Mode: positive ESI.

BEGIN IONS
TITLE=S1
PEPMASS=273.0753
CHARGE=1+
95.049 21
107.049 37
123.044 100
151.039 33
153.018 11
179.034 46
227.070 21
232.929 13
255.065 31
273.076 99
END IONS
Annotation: Tentatively BIDD:ER0071, O=C1c2c(O)cc(O)cc2OCC1c1ccc(O)cc1 (C15H12O5, [M+H]+). Likely class: Isoflavonoids. Observed at 4.0 min.
Annotated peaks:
273.076 precursor
255.065 C15H11O4+
227.070 C14H11O3+
179.034 C9H7O4+
153.018 C7H5O4+
151.039 C8H7O3+
123.044 C7H7O2+
107.049 C7H7O+
95.049 C6H7O+
Candidates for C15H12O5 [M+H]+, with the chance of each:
BIDD:ER0071, O=C1c2c(O)cc(O)cc2OCC1c1ccc(O)cc1 52%
6-Hydroxydihydrodaidzein, O=C1c2cc(O)c(O)cc2OCC1c1ccc(O)cc1 18%
8-Hydroxydihydrodaidzein, O=C1c2ccc(O)c(O)c2OCC1c1ccc(O)cc1 5%
7,8-dihydroxy-3-(4-hydroxyphenyl)-3,4-dihydrochromen-2-one, O=C1Oc2c(ccc(O)c2O)CC1c1ccc(O)cc1 4%
something else 21%

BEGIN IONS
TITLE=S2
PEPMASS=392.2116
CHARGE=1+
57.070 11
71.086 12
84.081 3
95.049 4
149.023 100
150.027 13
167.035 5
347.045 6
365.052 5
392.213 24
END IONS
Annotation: C20H32NaO6+; most likely C20H32O6 as [M+Na]+. No structure assigned. What was isolated is the M+1 isotope of that ion. Observed at 4.0 min.

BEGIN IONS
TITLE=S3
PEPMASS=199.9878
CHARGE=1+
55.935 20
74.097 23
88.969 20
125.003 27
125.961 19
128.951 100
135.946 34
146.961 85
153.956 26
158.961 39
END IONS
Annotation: Reads as inorganic or metal-containing ion. Observed at 4.0 min.
